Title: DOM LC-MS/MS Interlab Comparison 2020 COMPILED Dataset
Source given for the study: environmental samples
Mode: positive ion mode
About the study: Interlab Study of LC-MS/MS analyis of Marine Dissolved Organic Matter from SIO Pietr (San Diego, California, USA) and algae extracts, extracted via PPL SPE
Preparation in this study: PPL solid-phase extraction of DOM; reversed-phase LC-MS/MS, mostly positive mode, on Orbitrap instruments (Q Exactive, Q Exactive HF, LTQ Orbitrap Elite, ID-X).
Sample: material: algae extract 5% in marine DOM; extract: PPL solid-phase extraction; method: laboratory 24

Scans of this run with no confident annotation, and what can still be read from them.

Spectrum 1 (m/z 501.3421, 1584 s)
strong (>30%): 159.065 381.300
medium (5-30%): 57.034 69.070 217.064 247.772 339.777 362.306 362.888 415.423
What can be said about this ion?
Assigned ions: 381.300 C23H41O4+, 159.065 C7H11O4+. Tentatively 2,3-diacetyloxypropyl 9-acetyloxyoctadecanoate, CCCCCCCCCC(CCCCCCCC(=O)OCC(COC(C)=O)OC(C)=O)OC(C)=O or a related isomer (C27H48O8, [M+H]+).
Structure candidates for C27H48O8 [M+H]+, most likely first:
  2,3-diacetyloxypropyl 12-acetyloxyoctadecanoate, CCCCCCC(CCCCCCCCCCC(=O)OCC(COC(C)=O)OC(C)=O)OC(C)=O, p=25%
  CCCCCCCC(CCCCCCCCCC(=O)OCC(COC(C)=O)OC(C)=O)OC(C)=O, p=6%
  2,3-diacetyloxypropyl 3-acetyloxyoctadecanoate, CCCCCCCCCCCCCCCC(CC(=O)OCC(COC(C)=O)OC(C)=O)OC(C)=O, p=5%
  2,3-diacetyloxypropyl 9-acetyloxyoctadecanoate, CCCCCCCCCC(CCCCCCCC(=O)OCC(COC(C)=O)OC(C)=O)OC(C)=O, p=4%
  something else, p=60%

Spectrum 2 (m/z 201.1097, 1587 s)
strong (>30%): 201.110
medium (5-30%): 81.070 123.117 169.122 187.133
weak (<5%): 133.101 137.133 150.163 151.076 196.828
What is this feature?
Best ion formula, uncertain: C8H18NaO4+. This spectrum alone may not be enough to confirm it.

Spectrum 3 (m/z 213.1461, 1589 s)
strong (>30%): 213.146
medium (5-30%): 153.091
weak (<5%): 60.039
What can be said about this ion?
Ion formula C10H22NaO3+; adduct and structure open. This ion alone may not settle the call.

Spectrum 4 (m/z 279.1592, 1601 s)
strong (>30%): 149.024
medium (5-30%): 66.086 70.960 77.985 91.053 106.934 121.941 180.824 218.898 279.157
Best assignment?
C16H23O4+; most likely C16H22O4 as [M+H]+. No structure assigned. Likely class: Benzene and substituted derivatives.
Structure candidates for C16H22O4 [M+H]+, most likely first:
  Dibutyl phthalate, CCCCOC(=O)c1ccccc1C(=O)OCCCC, p=13%
  Octyl hydrogen phthalate, CCCCCCCCOC(=O)c1ccccc1C(=O)O, p=4%
  Diisobutyl phthalate, CC(C)COC(=O)c1ccccc1C(=O)OCC(C)C, p=4%
  something else, p=79%

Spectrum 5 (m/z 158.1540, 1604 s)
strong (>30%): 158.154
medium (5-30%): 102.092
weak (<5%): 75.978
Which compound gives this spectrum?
Mass differences fit C4H8 to 102.092. C9H20NO+; most likely C9H19NO as [M+H]+. No structure assigned. A better scan would help confirm this.

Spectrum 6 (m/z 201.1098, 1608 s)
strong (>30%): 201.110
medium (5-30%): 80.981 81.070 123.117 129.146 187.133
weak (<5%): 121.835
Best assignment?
Best ion formula, uncertain: C8H18NaO4+. This spectrum alone may not be enough to confirm it.

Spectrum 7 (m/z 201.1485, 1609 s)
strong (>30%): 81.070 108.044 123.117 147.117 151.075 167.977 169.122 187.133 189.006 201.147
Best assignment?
Mass differences fit CH4O to 169.122, 3 H2O to 147.117. Fragment formulas: 187.133 C10H19O3+, 169.122 C10H17O2+, 147.117 C11H15+, 123.117 C9H15+, 81.070 C6H9+. Best ion formula, uncertain: C11H21O3+.

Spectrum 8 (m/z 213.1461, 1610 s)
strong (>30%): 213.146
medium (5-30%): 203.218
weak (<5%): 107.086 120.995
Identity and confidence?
Ion formula C10H22NaO3+; adduct and structure open. This ion alone may not settle the call.
